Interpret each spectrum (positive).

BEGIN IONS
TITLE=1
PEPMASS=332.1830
105.0333 273 C7H5O+
106.0379 34
107.0469 39
132.0665 42 C5H10NO3+
149.0592 999 C9H9O2+
150.0612 202
169.9670 36
174.0873 34
197.1006 37
200.1128 43
242.1513 36
266.1138 39
284.1517 36
326.1001 37
END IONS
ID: Ion formula probably C19H26NO4+. Retention 0.8 min.

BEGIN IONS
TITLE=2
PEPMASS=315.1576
105.0344 342 C7H5O+
106.0344 84
126.8522 57
129.1015 47
130.0809 76
138.9846 59
149.0585 999 C9H9O2+
150.0658 121
170.0578 49
181.0892 49
215.1332 78
221.1635 51
259.0708 53
313.1001 49
END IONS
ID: Ion formula probably C19H23O4+. This ion alone may not settle the call. Retention 1.1 min.

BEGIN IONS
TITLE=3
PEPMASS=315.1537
104.9996 53
105.0338 349 C7H5O+
111.0730 49
149.0040 49
149.0595 999 C9H9O2+
150.0624 185
155.0344 45 C7H7O4+
165.0316 49
232.0728 40
233.0765 53 C11H14NaO4+ (loss of C6H10)
236.0669 45
270.1282 45
271.1225 40
285.0641 47
END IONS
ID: Ion formula probably C17H24NaO4+. Retention 1.5 min.
Candidates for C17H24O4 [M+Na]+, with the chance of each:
  2-octanoyloxyethyl benzoate, CCCCCCCC(=O)OCCOC(=O)c1ccccc1, p=19%
  2-(2-ethylhexanoyloxy)ethyl benzoate, CCCCC(CC)C(=O)OCCOC(=O)c1ccccc1, p=5%
  something else, p=76%

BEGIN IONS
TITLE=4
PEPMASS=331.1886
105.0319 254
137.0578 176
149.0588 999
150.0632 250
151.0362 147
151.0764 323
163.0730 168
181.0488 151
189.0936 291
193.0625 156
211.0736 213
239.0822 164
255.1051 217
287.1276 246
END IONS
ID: Ion formula probably C20H27O4+. A better scan would help confirm this. Retention 2.8 min.

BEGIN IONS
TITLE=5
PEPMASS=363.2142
103.0539 183 C8H7+
122.0361 149
131.0492 156 C9H7O+
133.0652 293 C9H9O+
137.0589 999 C8H9O2+
138.0627 135
151.0731 135 C9H11O2+
163.0742 418 C10H11O2+
282.0913 202
291.0957 139
295.1336 146
296.1383 149
327.1626 137
328.1759 115
END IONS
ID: Ion formula probably C21H31O5+. A better scan would help confirm this. Retention 2.9 min.

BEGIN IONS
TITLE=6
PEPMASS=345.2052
105.0325 555 C7H5O+
133.0619 132
137.0582 504 C8H9O2+
138.0637 154
145.0644 123 C10H9O+
163.0750 999 C10H11O2+
164.0819 189
169.0860 132 C9H13O3+
177.0908 135 C11H13O2+
181.0502 794 C9H9O4+
185.1162 135 C10H17O3+
195.0993 132 C11H15O3+
223.1429 129
325.0955 277
END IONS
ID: Ion formula probably C21H29O4+. A better scan would help confirm this. Retention 3.2 min.

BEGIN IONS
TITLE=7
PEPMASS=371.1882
161.0590 305 C10H9O2+
167.0702 999 C9H11O3+
175.0748 211 C11H11O2+
178.0711 184
187.0745 560 C12H11O2+
189.0692 191 C15H9+
199.0744 211 C13H11O2+
205.0630 198
218.0715 205
293.1205 215
309.1093 349 C19H17O4+ (loss of C3H10O)
341.1364 496 C20H21O5+ (loss of C2H6)
342.1384 436
369.1689 191
END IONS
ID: Ion formula probably C22H27O5+. A better scan would help confirm this. Retention 3.3 min.

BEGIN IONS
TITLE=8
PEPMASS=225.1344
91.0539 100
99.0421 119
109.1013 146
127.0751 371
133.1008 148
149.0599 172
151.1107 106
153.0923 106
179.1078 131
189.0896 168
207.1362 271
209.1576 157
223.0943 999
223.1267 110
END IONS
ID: Ion formula probably C10H17N4O2+. This spectrum alone may not be enough to confirm it. Retention 3.5 min.

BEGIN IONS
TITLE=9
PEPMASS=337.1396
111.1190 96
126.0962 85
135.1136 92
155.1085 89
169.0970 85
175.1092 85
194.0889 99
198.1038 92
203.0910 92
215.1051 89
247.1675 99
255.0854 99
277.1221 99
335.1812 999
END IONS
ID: Ion formula probably C19H22NaO4+. This ion alone may not settle the call. Retention 3.5 min.

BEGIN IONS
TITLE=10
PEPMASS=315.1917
103.0529 99 C8H7+
105.0332 326 C7H5O+
105.0698 141 C8H9+
106.0365 176
107.0495 664 C7H7O+
133.0641 565 C9H9O+
149.0589 999 C9H9O2+
150.0620 185
191.1066 123 C12H15O2+
192.1050 114
207.1374 102 C13H19O2+
263.1549 102
278.1271 161
298.1472 87
END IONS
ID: Ion formula probably C20H27O3+. A better scan would help confirm this. Retention 3.6 min.
Candidates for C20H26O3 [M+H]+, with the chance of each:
  Estradiol acetate, CC(=O)Oc1ccc2c(c1)CCC1C2CCC2(C)C(O)CCC12, p=17%
  something else, p=83%

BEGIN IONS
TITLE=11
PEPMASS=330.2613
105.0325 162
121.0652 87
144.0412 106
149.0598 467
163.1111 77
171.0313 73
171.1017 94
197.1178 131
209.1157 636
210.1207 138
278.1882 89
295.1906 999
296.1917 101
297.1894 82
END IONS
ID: Ion formula probably C18H36NO4+. A better scan would help confirm this. Some main peaks are unassigned, so the spectrum may be mixed. Retention 3.8 min.

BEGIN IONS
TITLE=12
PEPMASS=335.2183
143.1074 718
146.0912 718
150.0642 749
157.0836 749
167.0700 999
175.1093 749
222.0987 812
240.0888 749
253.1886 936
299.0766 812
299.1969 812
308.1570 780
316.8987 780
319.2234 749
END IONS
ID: Ion formula probably C20H31O4+. A better scan would help confirm this. Retention 3.8 min.

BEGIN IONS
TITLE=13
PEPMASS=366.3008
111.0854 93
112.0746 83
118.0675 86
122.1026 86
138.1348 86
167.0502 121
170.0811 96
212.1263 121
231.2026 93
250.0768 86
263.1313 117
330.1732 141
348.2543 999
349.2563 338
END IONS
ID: Ion formula probably C22H40NO3+. Retention 4.9 min.

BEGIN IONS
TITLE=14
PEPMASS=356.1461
91.0548 30
100.1288 38
105.0337 129 C7H5O+
106.0350 29
108.9664 33
149.0585 999 C9H9O2+
160.9914 30
176.0101 34
197.0095 30
201.1543 50
207.1374 33
257.2238 30
271.0763 32
344.6944 32
END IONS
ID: Ion formula probably C20H22NO5+. A better scan would help confirm this. Retention 5.4 min.

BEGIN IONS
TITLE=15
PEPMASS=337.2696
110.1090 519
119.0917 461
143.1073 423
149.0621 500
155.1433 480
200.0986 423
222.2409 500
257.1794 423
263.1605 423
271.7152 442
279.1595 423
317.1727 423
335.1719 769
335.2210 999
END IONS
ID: Ion formula probably C19H38NaO3+. This ion alone may not settle the call. Retention 5.6 min.

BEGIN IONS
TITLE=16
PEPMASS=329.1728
91.0535 68 C7H7+
105.0320 308 C7H5O+
107.0901 51
119.0496 195 C8H7O+
149.0591 999 C9H9O2+
149.0961 51 C10H13O+
163.0749 322 C10H11O2+
164.0760 72
165.1285 51
191.0649 51
275.2002 62
291.1987 92
293.2116 57
295.2380 57
END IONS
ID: Ion formula probably C20H25O4+. Retention 5.7 min.

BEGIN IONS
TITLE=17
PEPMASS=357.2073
105.0321 479 C7H5O+
119.0487 334 C8H7O+
120.0528 143
135.1150 49 C10H15+
163.0759 999 C10H11O2+
164.0775 101
165.0826 49
177.0900 383 C11H13O2+
181.0660 51
264.1227 56
293.1999 53
338.3374 58
352.9423 71
355.1220 75
END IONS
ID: C22H29O4+; most likely C22H28O4 as [M+H]+. No structure assigned. Retention 6.4 min.

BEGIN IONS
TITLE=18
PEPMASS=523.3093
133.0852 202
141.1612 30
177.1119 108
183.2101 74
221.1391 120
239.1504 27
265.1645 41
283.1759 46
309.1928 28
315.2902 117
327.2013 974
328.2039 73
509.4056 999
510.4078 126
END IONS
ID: Ion formula probably C32H43O6+. A better scan would help confirm this. Some main peaks are unassigned, so the spectrum may be mixed. Retention 6.8 min.

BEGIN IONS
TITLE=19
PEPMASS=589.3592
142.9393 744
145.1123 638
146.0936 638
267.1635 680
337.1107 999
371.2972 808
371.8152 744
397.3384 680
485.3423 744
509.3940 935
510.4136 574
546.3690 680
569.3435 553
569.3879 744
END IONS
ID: Ion formula probably C27H57O11S+. This ion alone may not settle the call. Retention 7.0 min.

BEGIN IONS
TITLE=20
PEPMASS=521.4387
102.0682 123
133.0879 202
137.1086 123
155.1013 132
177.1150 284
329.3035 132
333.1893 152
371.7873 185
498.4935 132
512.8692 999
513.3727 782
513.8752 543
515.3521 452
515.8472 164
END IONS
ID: Ion formula probably C29H61O7+. Retention 7.1 min.

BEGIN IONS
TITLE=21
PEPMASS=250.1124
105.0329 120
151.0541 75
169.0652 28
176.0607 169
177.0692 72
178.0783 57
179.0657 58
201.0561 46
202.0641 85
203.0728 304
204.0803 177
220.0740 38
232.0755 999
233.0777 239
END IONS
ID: Probably not a sample metabolite as such: calcium adduct ion, CaC12H20NO2+. Retention 7.3 min.

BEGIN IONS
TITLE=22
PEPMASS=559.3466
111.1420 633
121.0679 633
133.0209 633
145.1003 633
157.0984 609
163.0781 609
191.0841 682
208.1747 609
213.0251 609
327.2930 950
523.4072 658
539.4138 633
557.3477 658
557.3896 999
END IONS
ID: Ion formula probably C26H55O10S+. This ion alone may not settle the call. Retention 7.5 min.

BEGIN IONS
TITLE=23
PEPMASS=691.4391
239.0889 187 C12H15O5+
287.1466 187 C14H23O6+
331.1846 138
347.2568 180 C22H35O3+
348.2576 162
365.1351 999
366.1409 410
483.3491 141 C24H51O9+
528.3970 148
571.4177 963 C32H59O8+
572.4210 272
587.4124 134 C32H59O9+
590.4224 176
657.4197 134
END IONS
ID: C34H68KO11+; most likely C34H68O11 as [M+K]+. No structure assigned. This ion alone may not settle the call. Retention 7.6 min.

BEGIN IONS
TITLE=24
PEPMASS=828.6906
95.0843 103 C7H11+
115.1116 273 C7H15O+
173.1525 979 C10H21O2+
174.1550 87
231.1937 507 C13H27O3+
233.1734 162 C12H25O4+
289.2384 161
309.2779 999 C20H37O2+
310.2814 419
311.2869 97
347.2790 123 C19H39O5+
405.3190 76 C22H45O6+
811.5781 159
812.5822 81
END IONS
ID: Ion formula probably C48H94NO9+. Retention 7.6 min.

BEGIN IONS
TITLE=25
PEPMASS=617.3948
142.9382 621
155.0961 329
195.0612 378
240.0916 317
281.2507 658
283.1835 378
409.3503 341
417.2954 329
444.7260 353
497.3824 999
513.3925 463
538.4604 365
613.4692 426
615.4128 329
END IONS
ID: Ion formula probably C29H61O11S+. This ion alone may not settle the call. Retention 8.2 min.

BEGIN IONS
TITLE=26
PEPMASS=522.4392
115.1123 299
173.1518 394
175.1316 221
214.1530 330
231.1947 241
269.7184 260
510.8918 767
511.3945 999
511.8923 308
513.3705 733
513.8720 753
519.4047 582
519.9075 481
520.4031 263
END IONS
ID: Ion formula probably C28H60NO7+. A better scan would help confirm this. Some main peaks are unassigned, so the spectrum may be mixed. Retention 8.3 min.

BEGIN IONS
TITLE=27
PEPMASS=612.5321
115.1118 107 C7H15O+
173.1531 171 C10H21O2+
185.1336 118 C14H17+
214.1549 144
215.1565 62
243.1766 112
272.1963 85 C18H26NO+
272.6977 71
277.2164 61 C18H29O2+
295.2262 80 C18H31O3+
423.3606 999 C30H47O+
424.3635 271
609.4458 79
609.9473 105
END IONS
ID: Ion formula probably C40H70NO3+. Retention 8.9 min.

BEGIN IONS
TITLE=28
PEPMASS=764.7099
117.0900 105 C6H13O2+
149.0959 73 C10H13O+
233.1755 151
245.2290 101
250.1678 110
283.2617 999 C18H35O2+
284.2645 98
307.2674 117
323.2947 117 C21H39O2+
487.3136 91
511.4029 87
761.5510 75
761.6407 96
762.6817 226
END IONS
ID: Ion formula probably C48H94NO5+. A better scan would help confirm this. Retention 9.6 min.

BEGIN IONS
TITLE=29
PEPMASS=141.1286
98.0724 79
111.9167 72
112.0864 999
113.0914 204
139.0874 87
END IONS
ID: Ion formula probably C9H17O+. Retention 9.8 min.
Candidates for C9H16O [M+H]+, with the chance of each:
  3-nonen-2-one, CCCCCC=CC(C)=O, p=10%
  something else, p=90%

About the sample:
Source: Homo sapiens
Instrument: maXis
Preparation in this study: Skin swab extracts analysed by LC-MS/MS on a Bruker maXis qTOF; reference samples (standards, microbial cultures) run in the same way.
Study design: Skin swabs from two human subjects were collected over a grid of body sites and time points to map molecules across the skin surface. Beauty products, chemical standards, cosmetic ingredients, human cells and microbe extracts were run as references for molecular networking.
Material: skin swab
Dataset: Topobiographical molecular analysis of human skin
